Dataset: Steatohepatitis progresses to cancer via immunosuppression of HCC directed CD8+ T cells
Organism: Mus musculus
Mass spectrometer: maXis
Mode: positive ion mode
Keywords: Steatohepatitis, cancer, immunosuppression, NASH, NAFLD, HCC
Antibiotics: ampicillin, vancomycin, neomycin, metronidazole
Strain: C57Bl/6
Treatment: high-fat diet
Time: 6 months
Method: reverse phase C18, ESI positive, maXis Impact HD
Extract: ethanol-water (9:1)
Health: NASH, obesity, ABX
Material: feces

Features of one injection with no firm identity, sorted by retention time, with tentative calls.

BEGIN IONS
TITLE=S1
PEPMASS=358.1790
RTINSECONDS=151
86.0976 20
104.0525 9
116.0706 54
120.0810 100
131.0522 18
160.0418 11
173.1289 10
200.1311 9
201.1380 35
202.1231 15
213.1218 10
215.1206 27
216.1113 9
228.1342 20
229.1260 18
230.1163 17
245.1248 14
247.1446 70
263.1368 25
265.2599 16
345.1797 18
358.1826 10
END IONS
Low-mass fragments fit 120.0810 C8H10N+, 116.0706 C5H10NO2+, 86.0976 C5H12N+. Candidate ion formulas, none certain: C16H28N3O4S+ (91% of fragment height).

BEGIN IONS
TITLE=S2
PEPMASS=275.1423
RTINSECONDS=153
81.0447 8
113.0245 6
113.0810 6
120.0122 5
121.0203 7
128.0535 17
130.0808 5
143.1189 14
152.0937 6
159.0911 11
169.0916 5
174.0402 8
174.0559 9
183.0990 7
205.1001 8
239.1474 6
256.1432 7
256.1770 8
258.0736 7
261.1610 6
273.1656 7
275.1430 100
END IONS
Low-mass fragments fit 113.0245 C5H5O3+. Candidate ion formulas, none certain: C12H23N2O3S+ (52% of fragment height).

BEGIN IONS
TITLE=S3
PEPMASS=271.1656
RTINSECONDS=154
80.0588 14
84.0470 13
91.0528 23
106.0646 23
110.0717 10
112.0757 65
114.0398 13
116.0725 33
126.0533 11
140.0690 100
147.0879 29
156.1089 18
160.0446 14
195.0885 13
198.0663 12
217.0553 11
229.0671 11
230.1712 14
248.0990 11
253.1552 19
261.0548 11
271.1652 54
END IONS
Ion formula probably C13H23N2O4+.
Assigned peaks: 91.0528 C7H7+; 106.0646 C7H8N+; 112.0757 C6H10NO+; 126.0533 C6H8NO2+; 140.0690 C7H10NO2+; 253.1552 C13H21N2O3+ (loss of H2O); 271.1652 C13H23N2O4+ precursor

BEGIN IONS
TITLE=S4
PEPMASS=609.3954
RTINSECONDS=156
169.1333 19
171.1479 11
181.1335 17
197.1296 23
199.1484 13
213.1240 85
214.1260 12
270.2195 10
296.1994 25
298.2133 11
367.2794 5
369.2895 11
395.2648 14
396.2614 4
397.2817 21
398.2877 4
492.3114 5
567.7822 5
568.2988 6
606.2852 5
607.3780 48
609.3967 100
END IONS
Ion C30H53N6O7+, likely [M+H]+ of C30H52N6O7; structure open.
Assigned peaks: 169.1333 C9H17N2O+; 181.1335 C10H17N2O+; 197.1296 C10H17N2O2+; 199.1484 C15H19+; 213.1240 C10H17N2O3+; 396.2614 C19H34N5O4+; 492.3114 C26H42N3O6+; 609.3967 C30H53N6O7+ precursor

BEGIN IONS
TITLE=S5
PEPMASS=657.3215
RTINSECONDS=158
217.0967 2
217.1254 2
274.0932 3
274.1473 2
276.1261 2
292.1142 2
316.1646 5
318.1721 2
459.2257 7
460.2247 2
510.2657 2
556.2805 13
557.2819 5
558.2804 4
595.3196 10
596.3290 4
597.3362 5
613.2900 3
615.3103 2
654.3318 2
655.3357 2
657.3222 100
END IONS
Ion formula probably C30H46N6NaO9+. This ion alone may not settle the call.
Assigned peaks: 217.1254 C6H18N4NaO3+; 274.1473 C8H21N5NaO4+; 556.2805 C28H38N5O7+; 595.3196 C29H44N6NaO6+ (loss of CH2O3); 615.3103 C28H44N6NaO8+ (loss of C2H2O); 657.3222 C30H46N6NaO9+ precursor

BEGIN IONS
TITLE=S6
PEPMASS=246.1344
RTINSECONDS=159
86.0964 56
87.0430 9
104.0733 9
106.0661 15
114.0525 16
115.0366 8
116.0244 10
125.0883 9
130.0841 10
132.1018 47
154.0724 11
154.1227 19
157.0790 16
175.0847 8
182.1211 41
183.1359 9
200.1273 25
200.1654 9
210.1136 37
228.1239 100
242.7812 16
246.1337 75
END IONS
Ion formula probably C11H20NO5+.
Assigned peaks: 86.0964 C5H12N+; 87.0430 C4H7O2+; 106.0661 C7H8N+; 132.1018 C6H14NO2+; 154.0724 C4H12NO5+ (loss of C7H8); 154.1227 C9H16NO+ (loss of C2H4O4); 200.1273 C10H18NO3+ (loss of CH2O2); 210.1136 C11H16NO3+ (loss of 2 H2O); 228.1239 C11H18NO4+ (loss of H2O); 246.1337 C11H20NO5+ precursor

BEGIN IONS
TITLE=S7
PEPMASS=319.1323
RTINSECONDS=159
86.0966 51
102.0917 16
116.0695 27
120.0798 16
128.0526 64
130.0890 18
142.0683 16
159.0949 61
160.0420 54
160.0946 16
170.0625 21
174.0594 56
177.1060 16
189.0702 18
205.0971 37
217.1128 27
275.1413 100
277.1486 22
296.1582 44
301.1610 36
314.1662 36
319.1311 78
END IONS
Mass differences fit CO2 to 275.1413. Low-mass fragments fit 116.0695 C5H10NO2+, 86.0966 C5H12N+.

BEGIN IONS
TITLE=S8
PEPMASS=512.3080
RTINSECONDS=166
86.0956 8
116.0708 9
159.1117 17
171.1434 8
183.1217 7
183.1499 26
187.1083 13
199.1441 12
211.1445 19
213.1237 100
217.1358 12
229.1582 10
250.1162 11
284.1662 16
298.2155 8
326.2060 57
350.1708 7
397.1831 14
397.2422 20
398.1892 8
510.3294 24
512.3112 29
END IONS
Low-mass fragments fit 116.0708 C5H10NO2+, 86.0956 C5H12N+.

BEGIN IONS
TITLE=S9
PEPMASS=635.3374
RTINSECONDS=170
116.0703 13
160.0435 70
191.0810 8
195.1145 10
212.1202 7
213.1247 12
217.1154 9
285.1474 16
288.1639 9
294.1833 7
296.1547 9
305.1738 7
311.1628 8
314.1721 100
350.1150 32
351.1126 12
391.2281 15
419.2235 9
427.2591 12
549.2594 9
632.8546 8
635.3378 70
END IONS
Ion formula probably C30H47N6O9+. This scan alone may not settle the call.
Assigned peaks: 116.0703 C5H10NO2+; 191.0810 C10H11N2O2+; 195.1145 C10H15N2O2+; 213.1247 C10H17N2O3+; 288.1639 C11H22N5O4+; 296.1547 C9H22N5O6+; 351.1126 C11H19N4O9+; 549.2594 C26H37N4O9+ (loss of C4H10N2); 635.3378 C30H47N6O9+ precursor

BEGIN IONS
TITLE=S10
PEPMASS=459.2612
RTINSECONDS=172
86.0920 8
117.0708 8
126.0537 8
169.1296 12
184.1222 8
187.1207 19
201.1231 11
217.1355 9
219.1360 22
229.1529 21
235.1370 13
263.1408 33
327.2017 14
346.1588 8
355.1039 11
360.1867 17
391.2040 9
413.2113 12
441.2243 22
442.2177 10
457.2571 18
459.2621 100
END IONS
Ion C21H39N4O5S+, likely [M+H]+ of C21H38N4O5S; structure open. This scan alone may not settle the call.
Assigned peaks: 117.0708 C9H9+; 201.1231 C9H17N2O3+; 229.1529 C11H21N2O3+; 235.1370 C11H23O3S+; 346.1588 C18H24N3O2S+; 413.2113 C20H33N2O5S+ (loss of CH6N2); 459.2621 C21H39N4O5S+ precursor

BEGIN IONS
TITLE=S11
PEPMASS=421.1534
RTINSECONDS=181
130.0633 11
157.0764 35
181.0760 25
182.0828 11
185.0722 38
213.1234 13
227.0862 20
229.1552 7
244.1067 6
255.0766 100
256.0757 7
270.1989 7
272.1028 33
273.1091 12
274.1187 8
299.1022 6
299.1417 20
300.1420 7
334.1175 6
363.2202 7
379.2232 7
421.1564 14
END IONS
Ion formula probably C19H25N4O5S+. This scan alone may not settle the call.
Assigned peaks: 157.0764 C10H9N2+; 213.1234 C10H17N2O3+; 229.1552 C11H21N2O3+; 244.1067 C13H14N3O2+; 270.1989 C17H24N3+; 272.1028 C14H14N3O3+; 274.1187 C14H16N3O3+; 299.1022 C16H15N2O4+; 300.1420 C18H22NOS+; 334.1175 C19H16N3O3+ (loss of H9NO2S); 421.1564 C19H25N4O5S+ precursor

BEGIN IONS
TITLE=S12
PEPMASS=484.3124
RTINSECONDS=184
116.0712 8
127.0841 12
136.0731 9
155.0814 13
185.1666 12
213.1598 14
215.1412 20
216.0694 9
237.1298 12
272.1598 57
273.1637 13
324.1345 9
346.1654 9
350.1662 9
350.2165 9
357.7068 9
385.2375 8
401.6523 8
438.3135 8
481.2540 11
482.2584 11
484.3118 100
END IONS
Ion C23H42N5O6+, likely [M+H]+ of C23H41N5O6; structure open. This scan alone may not settle the call.
Candidates for C23H41N5O6 [M+H]+, with the chance of each: CC(C)CC(NC(=O)C(N)C(C)C)C(=O)NCC(=O)N1CCCC1C(=O)NC(C(=O)O)C(C)C: 17%; CCC(C)C(NC(=O)C(N)C(C)C)C(=O)NCC(=O)N1CCCC1C(=O)NC(C(=O)O)C(C)C (in silico): 5%; CCC(C)C(N)C(=O)NC(C(=O)NCC(=O)N1CCCC1C(=O)NC(C(=O)O)C(C)C)C(C)C (in silico): 3%; none of these: 75%
Assigned peaks: 116.0712 C5H10NO2+; 155.0814 C7H11N2O2+; 185.1666 C10H21N2O+; 213.1598 C11H21N2O2+; 237.1298 C17H17O+; 272.1598 C12H22N3O4+; 350.2165 C17H28N5O3+; 484.3118 C23H42N5O6+ precursor

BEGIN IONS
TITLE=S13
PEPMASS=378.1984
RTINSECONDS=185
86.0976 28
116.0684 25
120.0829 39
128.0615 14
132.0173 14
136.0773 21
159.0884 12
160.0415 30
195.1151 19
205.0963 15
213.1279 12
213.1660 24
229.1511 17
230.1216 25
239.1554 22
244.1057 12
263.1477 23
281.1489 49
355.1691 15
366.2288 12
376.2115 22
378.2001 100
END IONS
Ion formula probably C17H29N3NaO5+. This ion alone may not settle the call.
Assigned peaks: 86.0976 C5H12N+; 132.0173 C4H3N3NaO+; 136.0773 C8H10NO+; 159.0884 C8H12N2Na+; 213.1279 C15H17O+; 213.1660 C16H21+; 229.1511 C9H22N2NaO3+; 239.1554 C16H19N2+; 244.1057 C11H15N3NaO2+; 378.2001 C17H29N3NaO5+ precursor

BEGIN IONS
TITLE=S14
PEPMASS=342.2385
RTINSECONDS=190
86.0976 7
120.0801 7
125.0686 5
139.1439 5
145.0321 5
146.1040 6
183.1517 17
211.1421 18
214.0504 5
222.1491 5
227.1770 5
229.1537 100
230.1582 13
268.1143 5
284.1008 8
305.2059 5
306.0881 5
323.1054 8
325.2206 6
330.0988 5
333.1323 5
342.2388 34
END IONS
Tentatively diprotin A, CCC(C)C(N)C(=O)N1CCCC1C(=O)NC(C(=O)O)C(C)CC or a related isomer (C17H31N3O4, [M+H]+). Class: Carboxylic acids and derivatives.
Candidates for C17H31N3O4 [M+H]+, with the chance of each: diprotin A, CCC(C)C(N)C(=O)N1CCCC1C(=O)NC(C(=O)O)C(C)CC: 42%; Leu-Pro-Ile, CCC(C)C(NC(=O)C1CCCN1C(=O)C(N)CC(C)C)C(=O)O: 4%; Ile-Pro-Leu, CCC(C)C(N)C(=O)N1CCCC1C(=O)NC(CC(C)C)C(=O)O: 4%; CCC(C)C(N)C(=O)N1CCC(C(=O)NC(C(=O)O)C(C)C)CC1: 3%; CCC(C)C(N)C(=O)N1CCCC1C(=O)NC(C(=O)OC)C(C)C (in silico): 3%; none of these: 44%
Assigned peaks: 86.0976 C5H12N+; 120.0801 C8H10N+; 211.1421 C11H19N2O2+; 222.1491 C13H20NO2+; 227.1770 C12H23N2O2+; 229.1537 C11H21N2O3+; 342.2388 C17H32N3O4+ precursor

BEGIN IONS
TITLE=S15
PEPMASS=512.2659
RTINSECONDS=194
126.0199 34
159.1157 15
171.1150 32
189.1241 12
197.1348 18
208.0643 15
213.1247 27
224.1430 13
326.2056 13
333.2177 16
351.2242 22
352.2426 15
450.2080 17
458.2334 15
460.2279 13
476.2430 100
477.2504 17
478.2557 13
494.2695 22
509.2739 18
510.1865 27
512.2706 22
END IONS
Ion formula probably C26H42NO7S+. This scan alone may not settle the call.
Assigned peaks: 126.0199 C5H4NO3+; 159.1157 C12H15+; 171.1150 C13H15+; 197.1348 C12H21S+; 208.0643 C7H14NO4S+; 224.1430 C16H18N+; 333.2177 C24H29O+; 458.2334 C26H36NO4S+ (loss of 3 H2O); 476.2430 C26H38NO5S+ (loss of 2 H2O); 512.2706 C26H42NO7S+ precursor

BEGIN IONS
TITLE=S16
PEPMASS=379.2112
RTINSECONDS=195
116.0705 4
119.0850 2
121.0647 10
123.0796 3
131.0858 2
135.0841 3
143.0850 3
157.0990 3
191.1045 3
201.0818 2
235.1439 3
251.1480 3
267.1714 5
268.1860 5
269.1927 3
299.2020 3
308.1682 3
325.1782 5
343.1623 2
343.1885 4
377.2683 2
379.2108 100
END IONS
Mass differences fit 2 H2O to 343.1885, 3 H2O to 325.1782. Low-mass fragments fit 131.0858 C10H11+, 116.0705 C5H10NO2+.

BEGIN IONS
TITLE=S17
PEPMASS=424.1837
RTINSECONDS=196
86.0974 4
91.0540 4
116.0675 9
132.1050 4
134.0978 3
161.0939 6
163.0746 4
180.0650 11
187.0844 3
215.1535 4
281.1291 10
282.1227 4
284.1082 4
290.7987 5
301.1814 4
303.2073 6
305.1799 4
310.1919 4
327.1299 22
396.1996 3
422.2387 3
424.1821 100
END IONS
Low-mass fragments fit 86.0974 C5H12N+. Candidate ion formulas, none certain: C16H31N3O8P+ (81% of fragment height).

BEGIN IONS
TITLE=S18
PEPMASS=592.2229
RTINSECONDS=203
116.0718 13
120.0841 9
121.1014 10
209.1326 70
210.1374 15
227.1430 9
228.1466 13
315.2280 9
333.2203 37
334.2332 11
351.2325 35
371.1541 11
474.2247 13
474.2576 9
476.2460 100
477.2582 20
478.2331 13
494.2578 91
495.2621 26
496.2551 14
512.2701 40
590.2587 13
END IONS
Ion formula probably C26H42NO10S2+. Class: Steroids and steroid derivatives. This scan alone may not settle the call.
Assigned peaks: 116.0718 C5H10NO2+; 120.0841 C5H14NS+; 121.1014 C9H13+; 209.1326 C16H17+; 227.1430 C16H19O+; 333.2203 C24H29O+; 478.2331 C22H40NO6S2+; 494.2578 C26H40NO6S+ (loss of H2O4S); 512.2701 C26H42NO7S+ (loss of SO3)

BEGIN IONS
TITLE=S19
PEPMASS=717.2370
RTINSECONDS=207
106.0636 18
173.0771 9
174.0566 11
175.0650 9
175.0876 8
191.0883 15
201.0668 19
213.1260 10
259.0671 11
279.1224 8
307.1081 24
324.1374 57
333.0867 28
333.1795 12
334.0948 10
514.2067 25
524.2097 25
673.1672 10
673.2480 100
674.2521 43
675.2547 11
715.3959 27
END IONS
Tentatively CC1(C)SC(CN(C(=O)O)C(=O)C(NC(=O)C(NC(=O)C(N)c2ccccc2)C2NC(C(=O)O)C(C)(C)S2)c2ccccc2)NC1C(=O)O or a related isomer (C32H40N6O9S2, [M+H]+). This scan alone may not settle the call.
Candidates for C32H40N6O9S2 [M+H]+, with the chance of each: CC1(C)SC(CN(C(=O)O)C(=O)C(NC(=O)C(NC(=O)C(N)c2ccccc2)C2NC(C(=O)O)C(C)(C)S2)c2ccccc2)NC1C(=O)O: 35%; CC1(C)SC(C(NC(=O)C(NC(=O)C(NC(=O)C(N)c2ccccc2)C2NC(C(=O)O)C(C)(C)S2)c2ccccc2)C(=O)O)NC1C(=O)O: 6%; none of these: 59%
Assigned peaks: 106.0636 C7H8N+; 175.0650 C5H11N4OS+; 175.0876 C10H11N2O+; 213.1260 C15H17O+; 673.1672 C29H33N6O9S2+ (loss of C3H8); 673.2480 C31H41N6O7S2+ (loss of CO2)

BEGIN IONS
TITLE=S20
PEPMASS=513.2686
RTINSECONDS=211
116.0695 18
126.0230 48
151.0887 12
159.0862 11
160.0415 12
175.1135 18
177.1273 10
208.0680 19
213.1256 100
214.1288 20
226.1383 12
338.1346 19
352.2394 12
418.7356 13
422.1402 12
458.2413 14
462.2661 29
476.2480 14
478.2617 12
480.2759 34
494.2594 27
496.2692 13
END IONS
Ion formula probably C27H37N4O6+. This ion alone may not settle the call.
Assigned peaks: 116.0695 C5H10NO2+; 159.0862 C5H11N4O2+; 175.1135 C12H15O+; 177.1273 C12H17O+; 226.1383 C7H20N3O5+; 338.1346 C15H20N3O6+; 352.2394 C22H30N3O+

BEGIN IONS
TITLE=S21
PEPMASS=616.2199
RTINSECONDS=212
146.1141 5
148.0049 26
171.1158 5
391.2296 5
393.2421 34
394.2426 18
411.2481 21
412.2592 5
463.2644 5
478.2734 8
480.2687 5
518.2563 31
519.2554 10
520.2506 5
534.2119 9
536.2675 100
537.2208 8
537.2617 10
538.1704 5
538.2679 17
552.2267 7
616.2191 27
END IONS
Ion formula probably C26H43NNaO10S2+.
Assigned peaks: 411.2481 C24H36NaO4+; 463.2644 C24H40NaO7+; 518.2563 C26H41NNaO6S+ (loss of H2O4S); 519.2554 C26H40NaO9+ (loss of H3NOS2); 536.2675 C26H43NNaO7S+ (loss of SO3); 538.2679 C25H41NNaO10+ (loss of CH2S2); 616.2191 C26H43NNaO10S2+ precursor

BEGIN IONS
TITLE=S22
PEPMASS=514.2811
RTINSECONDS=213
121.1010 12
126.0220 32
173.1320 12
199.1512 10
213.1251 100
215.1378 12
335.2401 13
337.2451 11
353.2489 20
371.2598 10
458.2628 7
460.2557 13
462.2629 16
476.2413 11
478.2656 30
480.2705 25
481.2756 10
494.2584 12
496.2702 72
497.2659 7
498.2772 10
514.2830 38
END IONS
Ion formula probably C26H44NO7S+. Class: Steroids and steroid derivatives.
Candidates for C26H43NO7S [M+H]+, with the chance of each: 7-oxo-taurodeoxycholate, CC(CCC(=O)NCCS(=O)(=O)O)C1CCC2C3C(=O)CC4CC(O)CCC4(C)C3CC(O)C12C: 15%; none of these: 85%
Assigned peaks: 121.1010 C9H13+; 126.0220 C2H8NO3S+; 173.1320 C13H17+; 199.1512 C12H23S+; 213.1251 C15H17O+; 460.2557 C26H38NO4S+ (loss of 3 H2O); 478.2656 C26H40NO5S+ (loss of 2 H2O); 496.2702 C26H42NO6S+ (loss of H2O); 514.2830 C26H44NO7S+ precursor
